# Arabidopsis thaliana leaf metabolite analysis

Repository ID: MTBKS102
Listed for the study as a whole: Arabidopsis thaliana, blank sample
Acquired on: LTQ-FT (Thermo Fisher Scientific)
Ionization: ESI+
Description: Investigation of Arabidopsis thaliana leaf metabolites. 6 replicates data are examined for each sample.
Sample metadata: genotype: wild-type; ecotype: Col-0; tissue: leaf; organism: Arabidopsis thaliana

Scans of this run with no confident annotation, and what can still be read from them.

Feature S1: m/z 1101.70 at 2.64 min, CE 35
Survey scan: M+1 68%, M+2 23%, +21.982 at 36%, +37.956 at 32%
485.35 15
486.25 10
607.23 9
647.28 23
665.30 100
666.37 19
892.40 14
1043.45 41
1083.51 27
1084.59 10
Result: [M+H]+ of C60H92N8O11; a weak lead is Aureobasidin A, CCC(C)C1NC(=O)C2CCCN2C(=O)C(Cc2ccccc2)N(C)C(=O)C(Cc2ccccc2)NC(=O)C(C(C)C)N(C)C(=O)C(C(C)CC)OC(=O)C(C(C)(C)O)N(C)C(=O)C(CC(C)C)NC(=O)C(C(C)C)N(C)C1=O or something close to it. A better scan would help confirm this. Estimated probability 0.52.
Candidates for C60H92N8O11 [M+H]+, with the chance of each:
Aureobasidin A, CCC(C)C1NC(=O)C2CCCN2C(=O)C(Cc2ccccc2)N(C)C(=O)C(Cc2ccccc2)NC(=O)C(C(C)C)N(C)C(=O)C(C(C)CC)OC(=O)C(C(C)(C)O)N(C)C(=O)C(CC(C)C)NC(=O)C(C(C)C)N(C)C1=O: 0.52
CCC(C)C1OC(=O)C(C(C)(C)O)N(C)C(=O)C(CC(C)C)NC(=O)C(C(C)C)N(C)C(=O)C(CC(C)C)NC(=O)C2CCCN2C(=O)C(Cc2ccccc2)N(C)C(=O)C(Cc2ccccc2)NC(=O)C(C(C)C)N(C)C1=O: 0.04
something else: 0.44

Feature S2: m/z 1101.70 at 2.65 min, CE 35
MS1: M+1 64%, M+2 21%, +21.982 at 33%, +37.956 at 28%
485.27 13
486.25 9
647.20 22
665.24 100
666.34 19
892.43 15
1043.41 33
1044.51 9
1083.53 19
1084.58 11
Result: [M+H]+ of C60H92N8O11; a weak lead is Aureobasidin A, CCC(C)C1NC(=O)C2CCCN2C(=O)C(Cc2ccccc2)N(C)C(=O)C(Cc2ccccc2)NC(=O)C(C(C)C)N(C)C(=O)C(C(C)CC)OC(=O)C(C(C)(C)O)N(C)C(=O)C(CC(C)C)NC(=O)C(C(C)C)N(C)C1=O or something close to it. A better scan would help confirm this. Estimated probability 0.52.
Candidates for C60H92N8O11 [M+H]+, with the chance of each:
Aureobasidin A, CCC(C)C1NC(=O)C2CCCN2C(=O)C(Cc2ccccc2)N(C)C(=O)C(Cc2ccccc2)NC(=O)C(C(C)C)N(C)C(=O)C(C(C)CC)OC(=O)C(C(C)(C)O)N(C)C(=O)C(CC(C)C)NC(=O)C(C(C)C)N(C)C1=O: 0.52
CCC(C)C1OC(=O)C(C(C)(C)O)N(C)C(=O)C(CC(C)C)NC(=O)C(C(C)C)N(C)C(=O)C(CC(C)C)NC(=O)C2CCCN2C(=O)C(Cc2ccccc2)N(C)C(=O)C(Cc2ccccc2)NC(=O)C(C(C)C)N(C)C1=O: 0.03
something else: 0.45

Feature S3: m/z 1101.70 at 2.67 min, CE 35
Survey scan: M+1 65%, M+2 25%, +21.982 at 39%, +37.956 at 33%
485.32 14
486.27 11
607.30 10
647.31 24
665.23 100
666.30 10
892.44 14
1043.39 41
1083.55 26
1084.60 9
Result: [M+H]+ of C60H92N8O11; a weak lead is Aureobasidin A, CCC(C)C1NC(=O)C2CCCN2C(=O)C(Cc2ccccc2)N(C)C(=O)C(Cc2ccccc2)NC(=O)C(C(C)C)N(C)C(=O)C(C(C)CC)OC(=O)C(C(C)(C)O)N(C)C(=O)C(CC(C)C)NC(=O)C(C(C)C)N(C)C1=O or something close to it. Estimated probability 0.56.
Candidates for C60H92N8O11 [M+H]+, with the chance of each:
Aureobasidin A, CCC(C)C1NC(=O)C2CCCN2C(=O)C(Cc2ccccc2)N(C)C(=O)C(Cc2ccccc2)NC(=O)C(C(C)C)N(C)C(=O)C(C(C)CC)OC(=O)C(C(C)(C)O)N(C)C(=O)C(CC(C)C)NC(=O)C(C(C)C)N(C)C1=O: 0.56
something else: 0.44

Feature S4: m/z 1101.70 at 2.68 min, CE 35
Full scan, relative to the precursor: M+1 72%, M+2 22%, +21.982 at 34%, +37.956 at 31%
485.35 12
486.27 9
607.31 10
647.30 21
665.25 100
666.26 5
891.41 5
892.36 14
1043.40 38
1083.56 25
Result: [M+H]+ of C60H92N8O11; a weak lead is Aureobasidin A, CCC(C)C1NC(=O)C2CCCN2C(=O)C(Cc2ccccc2)N(C)C(=O)C(Cc2ccccc2)NC(=O)C(C(C)C)N(C)C(=O)C(C(C)CC)OC(=O)C(C(C)(C)O)N(C)C(=O)C(CC(C)C)NC(=O)C(C(C)C)N(C)C1=O or something close to it. Estimated probability 0.56.
Candidates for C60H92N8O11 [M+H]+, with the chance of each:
Aureobasidin A, CCC(C)C1NC(=O)C2CCCN2C(=O)C(Cc2ccccc2)N(C)C(=O)C(Cc2ccccc2)NC(=O)C(C(C)C)N(C)C(=O)C(C(C)CC)OC(=O)C(C(C)(C)O)N(C)C(=O)C(CC(C)C)NC(=O)C(C(C)C)N(C)C1=O: 0.56
something else: 0.44

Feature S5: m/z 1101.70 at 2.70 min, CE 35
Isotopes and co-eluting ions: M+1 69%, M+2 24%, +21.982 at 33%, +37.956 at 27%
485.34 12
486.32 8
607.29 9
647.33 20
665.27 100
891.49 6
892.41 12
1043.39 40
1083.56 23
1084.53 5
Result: [M+H]+ of C60H92N8O11; a weak lead is Aureobasidin A, CCC(C)C1NC(=O)C2CCCN2C(=O)C(Cc2ccccc2)N(C)C(=O)C(Cc2ccccc2)NC(=O)C(C(C)C)N(C)C(=O)C(C(C)CC)OC(=O)C(C(C)(C)O)N(C)C(=O)C(CC(C)C)NC(=O)C(C(C)C)N(C)C1=O or something close to it. A better scan would help confirm this. Estimated probability 0.52.
Candidates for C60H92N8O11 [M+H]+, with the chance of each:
Aureobasidin A, CCC(C)C1NC(=O)C2CCCN2C(=O)C(Cc2ccccc2)N(C)C(=O)C(Cc2ccccc2)NC(=O)C(C(C)C)N(C)C(=O)C(C(C)CC)OC(=O)C(C(C)(C)O)N(C)C(=O)C(CC(C)C)NC(=O)C(C(C)C)N(C)C1=O: 0.52
CCC(C)C1OC(=O)C(C(C)(C)O)N(C)C(=O)C(CC(C)C)NC(=O)C(C(C)C)N(C)C(=O)C(CC(C)C)NC(=O)C2CCCN2C(=O)C(Cc2ccccc2)N(C)C(=O)C(Cc2ccccc2)NC(=O)C(C(C)C)N(C)C1=O: 0.04
something else: 0.44

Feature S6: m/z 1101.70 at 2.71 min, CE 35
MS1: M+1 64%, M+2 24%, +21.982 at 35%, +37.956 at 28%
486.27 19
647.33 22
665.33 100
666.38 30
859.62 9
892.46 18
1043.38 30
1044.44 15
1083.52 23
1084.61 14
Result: [M+H]+ of C60H92N8O11; a weak lead is Aureobasidin A, CCC(C)C1NC(=O)C2CCCN2C(=O)C(Cc2ccccc2)N(C)C(=O)C(Cc2ccccc2)NC(=O)C(C(C)C)N(C)C(=O)C(C(C)CC)OC(=O)C(C(C)(C)O)N(C)C(=O)C(CC(C)C)NC(=O)C(C(C)C)N(C)C1=O or something close to it. A better scan would help confirm this. Estimated probability 0.56.
Candidates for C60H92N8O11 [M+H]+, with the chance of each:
Aureobasidin A, CCC(C)C1NC(=O)C2CCCN2C(=O)C(Cc2ccccc2)N(C)C(=O)C(Cc2ccccc2)NC(=O)C(C(C)C)N(C)C(=O)C(C(C)CC)OC(=O)C(C(C)(C)O)N(C)C(=O)C(CC(C)C)NC(=O)C(C(C)C)N(C)C1=O: 0.56
CCC(C)C1OC(=O)C(C(C)(C)O)N(C)C(=O)C(CC(C)C)NC(=O)C(C(C)C)N(C)C(=O)C(CC(C)C)NC(=O)C2CCCN2C(=O)C(Cc2ccccc2)N(C)C(=O)C(Cc2ccccc2)NC(=O)C(C(C)C)N(C)C1=O: 0.03
something else: 0.41

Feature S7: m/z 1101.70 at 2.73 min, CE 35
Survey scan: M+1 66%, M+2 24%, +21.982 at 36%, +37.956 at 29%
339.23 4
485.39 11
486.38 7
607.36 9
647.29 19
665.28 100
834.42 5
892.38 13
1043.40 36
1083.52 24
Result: [M+H]+ of C60H92N8O11; a weak lead is Aureobasidin A, CCC(C)C1NC(=O)C2CCCN2C(=O)C(Cc2ccccc2)N(C)C(=O)C(Cc2ccccc2)NC(=O)C(C(C)C)N(C)C(=O)C(C(C)CC)OC(=O)C(C(C)(C)O)N(C)C(=O)C(CC(C)C)NC(=O)C(C(C)C)N(C)C1=O or something close to it. A better scan would help confirm this. Estimated probability 0.52.
Candidates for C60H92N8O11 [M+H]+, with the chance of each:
Aureobasidin A, CCC(C)C1NC(=O)C2CCCN2C(=O)C(Cc2ccccc2)N(C)C(=O)C(Cc2ccccc2)NC(=O)C(C(C)C)N(C)C(=O)C(C(C)CC)OC(=O)C(C(C)(C)O)N(C)C(=O)C(CC(C)C)NC(=O)C(C(C)C)N(C)C1=O: 0.52
CCC(C)C1OC(=O)C(C(C)(C)O)N(C)C(=O)C(CC(C)C)NC(=O)C(C(C)C)N(C)C(=O)C(CC(C)C)NC(=O)C2CCCN2C(=O)C(Cc2ccccc2)N(C)C(=O)C(Cc2ccccc2)NC(=O)C(C(C)C)N(C)C1=O: 0.04
something else: 0.44

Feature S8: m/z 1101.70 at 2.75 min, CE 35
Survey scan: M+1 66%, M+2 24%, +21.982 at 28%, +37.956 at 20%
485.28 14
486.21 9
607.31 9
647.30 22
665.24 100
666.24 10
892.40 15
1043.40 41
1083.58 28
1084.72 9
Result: [M+H]+ of C60H92N8O11; a weak lead is Aureobasidin A, CCC(C)C1NC(=O)C2CCCN2C(=O)C(Cc2ccccc2)N(C)C(=O)C(Cc2ccccc2)NC(=O)C(C(C)C)N(C)C(=O)C(C(C)CC)OC(=O)C(C(C)(C)O)N(C)C(=O)C(CC(C)C)NC(=O)C(C(C)C)N(C)C1=O or something close to it. A better scan would help confirm this. Estimated probability 0.52.
Candidates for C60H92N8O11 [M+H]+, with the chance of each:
Aureobasidin A, CCC(C)C1NC(=O)C2CCCN2C(=O)C(Cc2ccccc2)N(C)C(=O)C(Cc2ccccc2)NC(=O)C(C(C)C)N(C)C(=O)C(C(C)CC)OC(=O)C(C(C)(C)O)N(C)C(=O)C(CC(C)C)NC(=O)C(C(C)C)N(C)C1=O: 0.52
CCC(C)C1OC(=O)C(C(C)(C)O)N(C)C(=O)C(CC(C)C)NC(=O)C(C(C)C)N(C)C(=O)C(CC(C)C)NC(=O)C2CCCN2C(=O)C(Cc2ccccc2)N(C)C(=O)C(Cc2ccccc2)NC(=O)C(C(C)C)N(C)C1=O: 0.03
something else: 0.45

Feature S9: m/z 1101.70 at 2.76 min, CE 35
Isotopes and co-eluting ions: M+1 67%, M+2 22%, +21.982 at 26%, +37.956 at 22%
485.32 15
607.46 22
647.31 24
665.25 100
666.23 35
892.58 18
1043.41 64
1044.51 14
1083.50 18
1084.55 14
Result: [M+H]+ of C60H92N8O11; a weak lead is Aureobasidin A, CCC(C)C1NC(=O)C2CCCN2C(=O)C(Cc2ccccc2)N(C)C(=O)C(Cc2ccccc2)NC(=O)C(C(C)C)N(C)C(=O)C(C(C)CC)OC(=O)C(C(C)(C)O)N(C)C(=O)C(CC(C)C)NC(=O)C(C(C)C)N(C)C1=O or something close to it. A better scan would help confirm this. Estimated probability 0.52.
Candidates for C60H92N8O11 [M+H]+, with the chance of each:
Aureobasidin A, CCC(C)C1NC(=O)C2CCCN2C(=O)C(Cc2ccccc2)N(C)C(=O)C(Cc2ccccc2)NC(=O)C(C(C)C)N(C)C(=O)C(C(C)CC)OC(=O)C(C(C)(C)O)N(C)C(=O)C(CC(C)C)NC(=O)C(C(C)C)N(C)C1=O: 0.52
CCC(C)C1OC(=O)C(C(C)(C)O)N(C)C(=O)C(CC(C)C)NC(=O)C(C(C)C)N(C)C(=O)C(CC(C)C)NC(=O)C2CCCN2C(=O)C(Cc2ccccc2)N(C)C(=O)C(Cc2ccccc2)NC(=O)C(C(C)C)N(C)C1=O: 0.03
something else: 0.45

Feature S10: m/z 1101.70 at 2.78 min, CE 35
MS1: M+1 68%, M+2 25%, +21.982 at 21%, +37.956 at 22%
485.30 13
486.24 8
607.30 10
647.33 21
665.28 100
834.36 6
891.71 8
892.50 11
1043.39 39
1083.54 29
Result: [M+H]+ of C60H92N8O11; a weak lead is Aureobasidin A, CCC(C)C1NC(=O)C2CCCN2C(=O)C(Cc2ccccc2)N(C)C(=O)C(Cc2ccccc2)NC(=O)C(C(C)C)N(C)C(=O)C(C(C)CC)OC(=O)C(C(C)(C)O)N(C)C(=O)C(CC(C)C)NC(=O)C(C(C)C)N(C)C1=O or something close to it. A better scan would help confirm this. Estimated probability 0.52.
Candidates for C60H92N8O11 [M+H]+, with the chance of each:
Aureobasidin A, CCC(C)C1NC(=O)C2CCCN2C(=O)C(Cc2ccccc2)N(C)C(=O)C(Cc2ccccc2)NC(=O)C(C(C)C)N(C)C(=O)C(C(C)CC)OC(=O)C(C(C)(C)O)N(C)C(=O)C(CC(C)C)NC(=O)C(C(C)C)N(C)C1=O: 0.52
CCC(C)C1OC(=O)C(C(C)(C)O)N(C)C(=O)C(CC(C)C)NC(=O)C(C(C)C)N(C)C(=O)C(CC(C)C)NC(=O)C2CCCN2C(=O)C(Cc2ccccc2)N(C)C(=O)C(Cc2ccccc2)NC(=O)C(C(C)C)N(C)C1=O: 0.03
something else: 0.45

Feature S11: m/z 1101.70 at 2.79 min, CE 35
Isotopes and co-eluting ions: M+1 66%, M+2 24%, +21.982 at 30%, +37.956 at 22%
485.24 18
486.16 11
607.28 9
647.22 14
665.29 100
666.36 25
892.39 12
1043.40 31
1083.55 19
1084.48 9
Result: [M+H]+ of C60H92N8O11; a weak lead is Aureobasidin A, CCC(C)C1NC(=O)C2CCCN2C(=O)C(Cc2ccccc2)N(C)C(=O)C(Cc2ccccc2)NC(=O)C(C(C)C)N(C)C(=O)C(C(C)CC)OC(=O)C(C(C)(C)O)N(C)C(=O)C(CC(C)C)NC(=O)C(C(C)C)N(C)C1=O or something close to it. A better scan would help confirm this. Estimated probability 0.52.
Candidates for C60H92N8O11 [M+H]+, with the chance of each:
Aureobasidin A, CCC(C)C1NC(=O)C2CCCN2C(=O)C(Cc2ccccc2)N(C)C(=O)C(Cc2ccccc2)NC(=O)C(C(C)C)N(C)C(=O)C(C(C)CC)OC(=O)C(C(C)(C)O)N(C)C(=O)C(CC(C)C)NC(=O)C(C(C)C)N(C)C1=O: 0.52
CCC(C)C1OC(=O)C(C(C)(C)O)N(C)C(=O)C(CC(C)C)NC(=O)C(C(C)C)N(C)C(=O)C(CC(C)C)NC(=O)C2CCCN2C(=O)C(Cc2ccccc2)N(C)C(=O)C(Cc2ccccc2)NC(=O)C(C(C)C)N(C)C1=O: 0.04
something else: 0.44

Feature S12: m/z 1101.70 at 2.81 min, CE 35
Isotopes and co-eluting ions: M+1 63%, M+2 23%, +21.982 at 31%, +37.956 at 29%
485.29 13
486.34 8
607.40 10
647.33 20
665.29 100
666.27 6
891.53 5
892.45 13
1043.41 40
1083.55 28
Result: [M+H]+ of C60H92N8O11; a weak lead is Aureobasidin A, CCC(C)C1NC(=O)C2CCCN2C(=O)C(Cc2ccccc2)N(C)C(=O)C(Cc2ccccc2)NC(=O)C(C(C)C)N(C)C(=O)C(C(C)CC)OC(=O)C(C(C)(C)O)N(C)C(=O)C(CC(C)C)NC(=O)C(C(C)C)N(C)C1=O or something close to it. Likely class: Peptidomimetics. A better scan would help confirm this. Estimated probability 0.52.
Candidates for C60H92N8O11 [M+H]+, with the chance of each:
Aureobasidin A, CCC(C)C1NC(=O)C2CCCN2C(=O)C(Cc2ccccc2)N(C)C(=O)C(Cc2ccccc2)NC(=O)C(C(C)C)N(C)C(=O)C(C(C)CC)OC(=O)C(C(C)(C)O)N(C)C(=O)C(CC(C)C)NC(=O)C(C(C)C)N(C)C1=O: 0.52
CCC(C)C1OC(=O)C(C(C)(C)O)N(C)C(=O)C(CC(C)C)NC(=O)C(C(C)C)N(C)C(=O)C(CC(C)C)NC(=O)C2CCCN2C(=O)C(Cc2ccccc2)N(C)C(=O)C(Cc2ccccc2)NC(=O)C(C(C)C)N(C)C1=O: 0.10
CCC(C)C1N=C(O)C2CCCN2C(=O)C(C(O)c2ccccc2)N(C)C(=O)C(Cc2ccccc2)N=C(O)C(C(C)C)N(C)C(=O)C(C(C)CC)OC(=O)C(C(C)C)N(C)C(=O)C(CC(C)C)N=C(O)C(C(C)C)N(C)C1=O: 0.04
CCC(C)C1NC(=O)C2CCCN2C(=O)C(Cc2ccccc2)N(C)C(=O)C(Cc2ccccc2)NC(=O)C(C(C)C)N(C)C(=O)C(C(C)CC)OC(=O)C(C(O)CC)N(C)C(=O)C(CC(C)C)NC(=O)C(C(C)C)N(C)C1=O: 0.04
something else: 0.30

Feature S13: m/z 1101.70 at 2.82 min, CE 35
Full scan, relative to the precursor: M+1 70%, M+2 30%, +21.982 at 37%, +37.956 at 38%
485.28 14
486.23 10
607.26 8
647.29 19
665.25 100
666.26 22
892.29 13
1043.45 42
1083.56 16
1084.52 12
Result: [M+H]+ of C60H92N8O11; a weak lead is Aureobasidin A, CCC(C)C1NC(=O)C2CCCN2C(=O)C(Cc2ccccc2)N(C)C(=O)C(Cc2ccccc2)NC(=O)C(C(C)C)N(C)C(=O)C(C(C)CC)OC(=O)C(C(C)(C)O)N(C)C(=O)C(CC(C)C)NC(=O)C(C(C)C)N(C)C1=O or something close to it. A better scan would help confirm this. Estimated probability 0.52.
Candidates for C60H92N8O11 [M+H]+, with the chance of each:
Aureobasidin A, CCC(C)C1NC(=O)C2CCCN2C(=O)C(Cc2ccccc2)N(C)C(=O)C(Cc2ccccc2)NC(=O)C(C(C)C)N(C)C(=O)C(C(C)CC)OC(=O)C(C(C)(C)O)N(C)C(=O)C(CC(C)C)NC(=O)C(C(C)C)N(C)C1=O: 0.52
CCC(C)C1OC(=O)C(C(C)(C)O)N(C)C(=O)C(CC(C)C)NC(=O)C(C(C)C)N(C)C(=O)C(CC(C)C)NC(=O)C2CCCN2C(=O)C(Cc2ccccc2)N(C)C(=O)C(Cc2ccccc2)NC(=O)C(C(C)C)N(C)C1=O: 0.03
something else: 0.45

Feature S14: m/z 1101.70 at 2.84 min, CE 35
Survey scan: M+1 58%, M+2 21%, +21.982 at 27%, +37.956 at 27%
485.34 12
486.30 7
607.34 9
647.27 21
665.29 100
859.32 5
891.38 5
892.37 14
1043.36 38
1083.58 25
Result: [M+H]+ of C60H92N8O11; a weak lead is Aureobasidin A, CCC(C)C1NC(=O)C2CCCN2C(=O)C(Cc2ccccc2)N(C)C(=O)C(Cc2ccccc2)NC(=O)C(C(C)C)N(C)C(=O)C(C(C)CC)OC(=O)C(C(C)(C)O)N(C)C(=O)C(CC(C)C)NC(=O)C(C(C)C)N(C)C1=O or something close to it. Likely class: Peptidomimetics. A better scan would help confirm this. Estimated probability 0.52.
Candidates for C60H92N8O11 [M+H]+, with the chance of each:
Aureobasidin A, CCC(C)C1NC(=O)C2CCCN2C(=O)C(Cc2ccccc2)N(C)C(=O)C(Cc2ccccc2)NC(=O)C(C(C)C)N(C)C(=O)C(C(C)CC)OC(=O)C(C(C)(C)O)N(C)C(=O)C(CC(C)C)NC(=O)C(C(C)C)N(C)C1=O: 0.52
CCC(C)C1OC(=O)C(C(C)(C)O)N(C)C(=O)C(CC(C)C)NC(=O)C(C(C)C)N(C)C(=O)C(CC(C)C)NC(=O)C2CCCN2C(=O)C(Cc2ccccc2)N(C)C(=O)C(Cc2ccccc2)NC(=O)C(C(C)C)N(C)C1=O: 0.10
CCC(C)C1N=C(O)C2CCCN2C(=O)C(C(O)c2ccccc2)N(C)C(=O)C(Cc2ccccc2)N=C(O)C(C(C)C)N(C)C(=O)C(C(C)CC)OC(=O)C(C(C)C)N(C)C(=O)C(CC(C)C)N=C(O)C(C(C)C)N(C)C1=O: 0.04
CCC(C)C1NC(=O)C2CCCN2C(=O)C(Cc2ccccc2)N(C)C(=O)C(Cc2ccccc2)NC(=O)C(C(C)C)N(C)C(=O)C(C(C)CC)OC(=O)C(C(O)CC)N(C)C(=O)C(CC(C)C)NC(=O)C(C(C)C)N(C)C1=O: 0.04
something else: 0.30

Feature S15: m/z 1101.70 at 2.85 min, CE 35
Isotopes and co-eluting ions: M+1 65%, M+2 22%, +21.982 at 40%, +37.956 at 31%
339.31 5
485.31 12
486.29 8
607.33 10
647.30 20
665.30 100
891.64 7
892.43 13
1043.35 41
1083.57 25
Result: [M+H]+ of C60H92N8O11; a weak lead is Aureobasidin A, CCC(C)C1NC(=O)C2CCCN2C(=O)C(Cc2ccccc2)N(C)C(=O)C(Cc2ccccc2)NC(=O)C(C(C)C)N(C)C(=O)C(C(C)CC)OC(=O)C(C(C)(C)O)N(C)C(=O)C(CC(C)C)NC(=O)C(C(C)C)N(C)C1=O or something close to it. Estimated probability 0.56.
Candidates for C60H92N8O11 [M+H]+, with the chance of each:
Aureobasidin A, CCC(C)C1NC(=O)C2CCCN2C(=O)C(Cc2ccccc2)N(C)C(=O)C(Cc2ccccc2)NC(=O)C(C(C)C)N(C)C(=O)C(C(C)CC)OC(=O)C(C(C)(C)O)N(C)C(=O)C(CC(C)C)NC(=O)C(C(C)C)N(C)C1=O: 0.56
something else: 0.44
